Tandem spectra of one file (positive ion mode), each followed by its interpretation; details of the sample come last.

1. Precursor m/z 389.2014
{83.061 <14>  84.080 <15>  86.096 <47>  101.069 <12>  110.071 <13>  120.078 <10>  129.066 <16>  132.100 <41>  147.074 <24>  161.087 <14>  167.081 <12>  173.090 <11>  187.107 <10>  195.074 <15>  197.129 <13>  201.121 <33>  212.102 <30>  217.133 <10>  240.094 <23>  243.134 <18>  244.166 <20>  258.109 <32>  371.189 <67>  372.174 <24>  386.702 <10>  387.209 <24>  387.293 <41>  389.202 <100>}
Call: Likely formula C16H28N4O7 ([M+H]+, ion C16H29N4O7+). (p = 0.71). Retention 114 s.
Assigned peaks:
  83.061 C4H7N2+
  84.080 C5H10N+
  86.096 C5H12N+
  101.069 C4H9N2O+
  110.071 C5H8N3+
  132.100 C6H14NO2+
  173.090 C7H13N2O3+
  187.107 C8H15N2O3+
  195.074 C9H11N2O3+
  201.121 C9H17N2O3+
  212.102 C9H14N3O3+
  217.133 C13H17N2O+
  240.094 C10H14N3O4+
  243.134 C14H17N3O+•
  371.189 C16H27N4O6+ (H2O lost)
  372.174 C16H26N3O7+ (NH3 lost)
  389.202 precursor

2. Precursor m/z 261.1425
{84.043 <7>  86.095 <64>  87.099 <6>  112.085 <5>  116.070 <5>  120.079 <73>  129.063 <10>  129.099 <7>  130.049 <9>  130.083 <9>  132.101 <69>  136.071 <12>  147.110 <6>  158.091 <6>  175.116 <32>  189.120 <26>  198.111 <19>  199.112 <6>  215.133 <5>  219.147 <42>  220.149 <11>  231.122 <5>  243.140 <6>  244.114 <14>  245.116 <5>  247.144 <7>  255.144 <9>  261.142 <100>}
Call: [M+H]+ of C11H20N2O5; a weak lead is gamma-Glutamylleucine, CC(C)CC(NC(=O)CCC(N)C(=O)O)C(=O)O or something close to it. Class: Carboxylic acids and derivatives. (p = 0.58). Retention 114 s.
Assigned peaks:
  84.043 C4H6NO+
  86.095 C5H12N+
  116.070 C5H10NO2+
  120.079 C8H10N+
  130.049 C5H8NO3+
  132.101 C6H14NO2+
  198.111 C10H16NO3+ (CH5NO2 lost)
  244.114 C11H18NO5+ (NH3 lost)
  261.142 precursor
Ranked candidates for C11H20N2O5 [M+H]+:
  34% gamma-Glutamylleucine, CC(C)CC(NC(=O)CCC(N)C(=O)O)C(=O)O
  25% gamma-Glu-Ile, CCC(C)C(NC(=O)CCC(N)C(=O)O)C(=O)O
  3% 2-[[(4S)-4-amino-4-carboxybutanoyl]amino]hexanoic acid, CCCCC(NC(=O)CCC(N)C(=O)O)C(=O)O
  38% none of these

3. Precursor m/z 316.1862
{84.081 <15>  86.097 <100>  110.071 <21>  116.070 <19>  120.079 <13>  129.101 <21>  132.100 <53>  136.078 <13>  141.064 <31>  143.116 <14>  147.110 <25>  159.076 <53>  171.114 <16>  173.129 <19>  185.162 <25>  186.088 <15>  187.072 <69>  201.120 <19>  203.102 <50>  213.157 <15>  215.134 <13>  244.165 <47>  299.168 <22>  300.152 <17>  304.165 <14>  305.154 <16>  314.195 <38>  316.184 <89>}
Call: Likely formula C14H25N3O5 ([M+H]+, ion C14H26N3O5+). A better scan would help confirm this. (p = 0.82). Retention 110 s.
Assigned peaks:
  84.081 C5H10N+
  86.097 C5H12N+
  110.071 C5H8N3+
  116.070 C5H10NO2+
  120.079 C8H10N+
  129.101 C6H13N2O+
  132.100 C6H14NO2+
  141.064 C6H9N2O2+
  143.116 C7H15N2O+
  159.076 C6H11N2O3+
  185.162 C10H21N2O+
  201.120 C9H17N2O3+
  203.102 C8H15N2O4+
  213.157 C11H21N2O2+
  300.152 C13H22N3O5+ (CH4 lost)
  316.184 precursor
Ranked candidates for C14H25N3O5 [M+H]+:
  5% Ser-Leu-Pro, CC(C)CC(NC(=O)C(N)CO)C(=O)N1CCCC1C(=O)O
  5% Ser-Ile-Pro, CCC(C)C(NC(=O)C(N)CO)C(=O)N1CCCC1C(=O)O
  4% Leu-Ser-Pro, CC(C)CC(N)C(=O)NC(CO)C(=O)N1CCCC1C(=O)O
  3% Thr-Val-Pro, CC(C)C(NC(=O)C(N)C(C)O)C(=O)N1CCCC1C(=O)O
  83% none of these

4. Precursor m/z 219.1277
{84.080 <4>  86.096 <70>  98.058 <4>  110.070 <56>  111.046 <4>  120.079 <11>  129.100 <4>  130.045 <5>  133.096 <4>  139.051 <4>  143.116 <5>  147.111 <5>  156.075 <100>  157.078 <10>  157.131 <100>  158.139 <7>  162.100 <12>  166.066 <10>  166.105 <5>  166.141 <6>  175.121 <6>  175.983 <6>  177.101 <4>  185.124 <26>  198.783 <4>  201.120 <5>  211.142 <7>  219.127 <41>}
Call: The ion at 110.070 would be the monomer if this is a proton-bound dimer. Small ions: 86.096 C5H12N+. Possible markers: 86.096 (leucine or isoleucine immonium). Formula: undetermined. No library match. Retention 108 s.

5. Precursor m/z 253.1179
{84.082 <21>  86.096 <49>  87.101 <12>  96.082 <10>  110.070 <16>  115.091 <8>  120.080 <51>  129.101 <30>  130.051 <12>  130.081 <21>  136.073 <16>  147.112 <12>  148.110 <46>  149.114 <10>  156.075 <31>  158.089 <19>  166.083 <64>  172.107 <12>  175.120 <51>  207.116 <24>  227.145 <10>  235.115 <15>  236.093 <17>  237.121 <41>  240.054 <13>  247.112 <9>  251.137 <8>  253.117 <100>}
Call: Tentative composition C12H17N2O4+. Retention 109 s.

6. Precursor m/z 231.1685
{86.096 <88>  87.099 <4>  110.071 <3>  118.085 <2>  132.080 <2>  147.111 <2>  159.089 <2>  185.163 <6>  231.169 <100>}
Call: [M+H]+ of C11H22N2O3; a weak lead is H-Ile-Val-OH, CCC(C)C(N)C(=O)NC(C(=O)O)C(C)C or something close to it. Class: Carboxylic acids and derivatives. (p = 0.51). Retention 108 s.
Assigned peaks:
  86.096 C5H12N+
  185.163 C10H21N2O+ (CH2O2 lost)
  231.169 precursor
Ranked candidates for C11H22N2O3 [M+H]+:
  51% H-Ile-Val-OH, CCC(C)C(N)C(=O)NC(C(=O)O)C(C)C
  6% Leucylvaline, CC(C)CC(N)C(=O)NC(C(=O)O)C(C)C
  43% none of these

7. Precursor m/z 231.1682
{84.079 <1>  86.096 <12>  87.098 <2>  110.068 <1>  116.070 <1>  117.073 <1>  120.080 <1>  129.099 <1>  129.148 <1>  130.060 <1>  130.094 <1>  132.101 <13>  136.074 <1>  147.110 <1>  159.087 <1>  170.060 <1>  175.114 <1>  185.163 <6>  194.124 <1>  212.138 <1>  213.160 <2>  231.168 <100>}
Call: Likely formula C11H22N2O3 ([M+H]+, ion C11H23N2O3+). Class: Carboxylic acids and derivatives. (p = 0.96). Retention 111 s.
Assigned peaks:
  86.096 C5H12N+
  116.070 C5H10NO2+
  120.080 C8H10N+
  132.101 C6H14NO2+ (C5H9NO lost)
  136.074 C8H10NO+ (C3H13NO2 lost)
  185.163 C10H21N2O+ (CH2O2 lost)
  231.168 precursor
Ranked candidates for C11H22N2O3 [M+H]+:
  25% Valylleucine, CC(C)CC(NC(=O)C(N)C(C)C)C(=O)O
  11% ValylIsoleucine, CCC(C)C(NC(=O)C(N)C(C)C)C(=O)O
  4% Leucylvaline, CC(C)CC(N)C(=O)NC(C(=O)O)C(C)C
  60% none of these

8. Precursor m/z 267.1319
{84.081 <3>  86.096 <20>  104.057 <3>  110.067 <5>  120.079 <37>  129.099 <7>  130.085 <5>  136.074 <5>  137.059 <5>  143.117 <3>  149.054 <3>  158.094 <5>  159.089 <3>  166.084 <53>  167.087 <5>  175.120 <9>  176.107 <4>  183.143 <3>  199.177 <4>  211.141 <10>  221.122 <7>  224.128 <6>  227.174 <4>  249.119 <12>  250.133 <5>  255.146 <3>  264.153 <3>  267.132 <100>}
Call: [M+H]+ of C13H18N2O4; a weak lead is H-Thr-Phe-OH, CC(O)C(N)C(=O)NC(Cc1ccccc1)C(=O)O or something close to it. Class: Carboxylic acids and derivatives. (p = 0.70). Retention 113 s.
Assigned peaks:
  86.096 C5H12N+
  120.079 C8H10N+
  130.085 C6H12NO2+
  136.074 C8H10NO+
  137.059 C8H9O2+
  143.117 C7H15N2O+
  149.054 C4H9N2O4+
  159.089 C10H11N2+
  166.084 C9H12NO2+
  211.141 C11H19N2O2+ (C2O2 lost)
  224.128 C12H18NO3+ (HNCO lost)
  267.132 precursor
Ranked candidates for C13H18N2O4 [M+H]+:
  28% H-Thr-Phe-OH, CC(O)C(N)C(=O)NC(Cc1ccccc1)C(=O)O
  72% none of these

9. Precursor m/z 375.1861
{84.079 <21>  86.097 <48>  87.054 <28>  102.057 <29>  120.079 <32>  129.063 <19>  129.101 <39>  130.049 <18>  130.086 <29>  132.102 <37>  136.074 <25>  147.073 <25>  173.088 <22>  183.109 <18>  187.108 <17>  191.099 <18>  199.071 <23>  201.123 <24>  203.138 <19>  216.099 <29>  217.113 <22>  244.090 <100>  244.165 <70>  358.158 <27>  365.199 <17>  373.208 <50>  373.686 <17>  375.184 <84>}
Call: Likely formula C15H26N4O7 ([M+H]+, ion C15H27N4O7+). A better scan would help confirm this. (p = 0.89). Retention 112 s.
Assigned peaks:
  84.079 C5H10N+
  87.054 C3H7N2O+
  120.079 C8H10N+
  129.101 C6H13N2O+
  130.049 C5H8NO3+
  130.086 C6H12NO2+
  132.102 C6H14NO2+
  136.074 C8H10NO+
  187.108 C11H13N3+•
  199.071 C11H9N3O+•
  201.123 C12H15N3+•
  203.138 C9H19N2O3+
  216.099 C13H14NO2+
  244.090 C9H14N3O5+
  358.158 C15H24N3O7+ (NH3 lost)
  375.184 precursor

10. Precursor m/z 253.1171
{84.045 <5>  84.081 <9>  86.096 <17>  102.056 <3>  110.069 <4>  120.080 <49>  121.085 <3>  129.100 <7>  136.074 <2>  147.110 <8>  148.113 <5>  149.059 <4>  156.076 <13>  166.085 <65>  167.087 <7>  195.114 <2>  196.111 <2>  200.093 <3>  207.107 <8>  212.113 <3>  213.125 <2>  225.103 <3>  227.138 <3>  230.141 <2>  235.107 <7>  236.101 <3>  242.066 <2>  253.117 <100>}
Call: [M+H]+ of C12H16N2O4; probably Ser-phe, NC(CO)C(=O)NC(Cc1ccccc1)C(=O)O or a near isomer. Class: Carboxylic acids and derivatives. (p = 0.71). Retention 107 s.
Assigned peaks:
  84.045 C4H6NO+
  84.081 C5H10N+
  86.096 C5H12N+
  120.080 C8H10N+
  129.100 C6H13N2O+
  149.059 C9H9O2+
  166.085 C9H12NO2+ (C3H5NO2 lost)
  235.107 C12H15N2O3+ (H2O lost)
  253.117 precursor
Ranked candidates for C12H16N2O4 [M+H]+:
  71% Ser-phe, NC(CO)C(=O)NC(Cc1ccccc1)C(=O)O
  29% none of these

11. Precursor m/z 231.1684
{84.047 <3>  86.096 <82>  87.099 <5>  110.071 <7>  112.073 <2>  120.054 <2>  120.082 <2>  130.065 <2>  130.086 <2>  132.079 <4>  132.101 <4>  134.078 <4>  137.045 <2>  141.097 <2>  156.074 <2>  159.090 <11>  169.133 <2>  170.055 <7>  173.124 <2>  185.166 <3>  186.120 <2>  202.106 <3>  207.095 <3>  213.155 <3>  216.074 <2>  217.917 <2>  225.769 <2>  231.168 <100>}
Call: Likely formula C11H22N2O3 ([M+H]+, ion C11H23N2O3+). Class: Carboxylic acids and derivatives. (p = 0.88). Retention 109 s.
Assigned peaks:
  86.096 C5H12N+
  132.079 C9H10N+ (C2H13NO3 lost)
  132.101 C6H14NO2+ (C5H9NO lost)
  231.168 precursor

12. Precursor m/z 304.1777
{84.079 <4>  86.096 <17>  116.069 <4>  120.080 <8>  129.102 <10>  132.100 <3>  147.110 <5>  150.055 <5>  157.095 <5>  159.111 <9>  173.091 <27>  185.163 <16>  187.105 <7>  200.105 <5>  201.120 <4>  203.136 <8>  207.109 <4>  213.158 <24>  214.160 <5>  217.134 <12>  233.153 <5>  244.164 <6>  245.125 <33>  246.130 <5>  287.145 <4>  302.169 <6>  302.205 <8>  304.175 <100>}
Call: Likely formula C15H21N5O2 ([M+H]+, ion C15H22N5O2+). (p = 0.75). Retention 114 s.
Assigned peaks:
  84.079 C5H10N+
  86.096 C5H12N+
  116.069 C5H10NO2+
  120.080 C8H10N+
  129.102 C6H13N2O+
  132.100 C6H14NO2+
  150.055 C8H8NO2+
  157.095 C7H13N2O2+
  159.111 C7H15N2O2+
  200.105 C13H14NO+
  207.109 C9H13N5O+•
  244.164 C14H20N4+•
  245.125 C14H17N2O2+ (CH5N3 lost)
  304.175 precursor
Ranked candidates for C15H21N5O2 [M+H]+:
  43% N=C(N)NCCCC1NC(=O)C(Cc2ccccc2)NC1=O
  57% none of these

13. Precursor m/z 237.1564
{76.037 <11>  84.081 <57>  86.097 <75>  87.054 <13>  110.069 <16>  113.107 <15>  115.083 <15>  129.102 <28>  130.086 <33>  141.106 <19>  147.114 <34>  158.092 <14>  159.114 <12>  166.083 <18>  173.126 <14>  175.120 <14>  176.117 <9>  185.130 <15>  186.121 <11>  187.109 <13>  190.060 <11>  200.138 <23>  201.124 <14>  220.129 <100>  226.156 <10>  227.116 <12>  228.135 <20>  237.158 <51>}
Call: Mass differences fit NH3 to 220.129. Small ions: 113.107 C6H13N2+, 87.054 C3H7N2O+, 84.081 C5H10N+. Possible markers: 84.081 (lysine or pipecolate immonium). Formula: undetermined. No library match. Retention 108 s.

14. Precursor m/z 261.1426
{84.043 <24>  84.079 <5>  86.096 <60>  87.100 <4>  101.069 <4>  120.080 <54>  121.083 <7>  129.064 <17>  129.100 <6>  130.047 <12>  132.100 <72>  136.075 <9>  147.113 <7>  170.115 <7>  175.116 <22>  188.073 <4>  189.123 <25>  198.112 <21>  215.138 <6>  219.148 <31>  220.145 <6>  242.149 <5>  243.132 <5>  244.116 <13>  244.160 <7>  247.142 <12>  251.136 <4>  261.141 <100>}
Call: [M+H]+ of C11H20N2O5; a weak lead is gamma-Glutamylleucine, CC(C)CC(NC(=O)CCC(N)C(=O)O)C(=O)O or something close to it. Class: Carboxylic acids and derivatives. (p = 0.51). Retention 113 s.
Assigned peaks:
  84.043 C4H6NO+
  86.096 C5H12N+
  101.069 C4H9N2O+
  120.080 C8H10N+
  129.064 C5H9N2O2+
  129.100 C6H13N2O+
  132.100 C6H14NO2+
  136.075 C8H10NO+
  189.123 C8H17N2O3+ (C3H4O2 lost)
  215.138 C10H19N2O3+ (CH2O2 lost)
  243.132 C11H19N2O4+ (H2O lost)
  244.116 C11H18NO5+ (NH3 lost)
  261.141 precursor
Ranked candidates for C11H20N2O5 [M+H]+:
  51% gamma-Glutamylleucine, CC(C)CC(NC(=O)CCC(N)C(=O)O)C(=O)O
  14% gamma-Glu-Ile, CCC(C)C(NC(=O)CCC(N)C(=O)O)C(=O)O
  35% none of these

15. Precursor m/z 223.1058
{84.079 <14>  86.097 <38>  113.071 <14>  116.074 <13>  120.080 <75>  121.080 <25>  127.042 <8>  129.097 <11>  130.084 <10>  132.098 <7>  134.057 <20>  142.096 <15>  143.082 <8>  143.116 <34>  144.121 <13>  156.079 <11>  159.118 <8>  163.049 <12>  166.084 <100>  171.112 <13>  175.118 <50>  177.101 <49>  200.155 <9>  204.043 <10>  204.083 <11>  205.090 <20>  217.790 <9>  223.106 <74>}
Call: [M+H]+ of C11H14N2O3; a weak lead is Glycyl-phenylalanine, NCC(=O)NC(Cc1ccccc1)C(=O)O or something close to it. Class: Carboxylic acids and derivatives. A better scan would help confirm this. (p = 0.53). Retention 111 s.
Assigned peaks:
  86.097 C5H12N+
  120.080 C8H10N+
  130.084 C6H12NO2+ (C5H3NO lost)
  163.049 C8H7N2O2+ (C3H8O lost)
  166.084 C9H12NO2+ (C2H3NO lost)
  177.101 C10H13N2O+ (CH2O2 lost)
  223.106 precursor
Ranked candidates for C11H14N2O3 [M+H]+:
  53% Glycyl-phenylalanine, NCC(=O)NC(Cc1ccccc1)C(=O)O
  47% none of these

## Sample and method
Species: Mus musculus
Instrument: maXis
Preparation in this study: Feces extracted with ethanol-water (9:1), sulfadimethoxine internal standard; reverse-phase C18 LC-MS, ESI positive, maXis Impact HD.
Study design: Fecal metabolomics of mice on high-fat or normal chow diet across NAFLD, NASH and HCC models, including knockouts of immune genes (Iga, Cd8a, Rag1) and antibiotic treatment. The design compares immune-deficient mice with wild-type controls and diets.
Genotype: wild type
Extract: ethanol-water (9:1)
Strain: C57Bl/6
Time: 6 months
Method: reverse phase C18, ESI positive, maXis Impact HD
Treatment: normal chow diet
Antibiotics: none
Material: feces
Data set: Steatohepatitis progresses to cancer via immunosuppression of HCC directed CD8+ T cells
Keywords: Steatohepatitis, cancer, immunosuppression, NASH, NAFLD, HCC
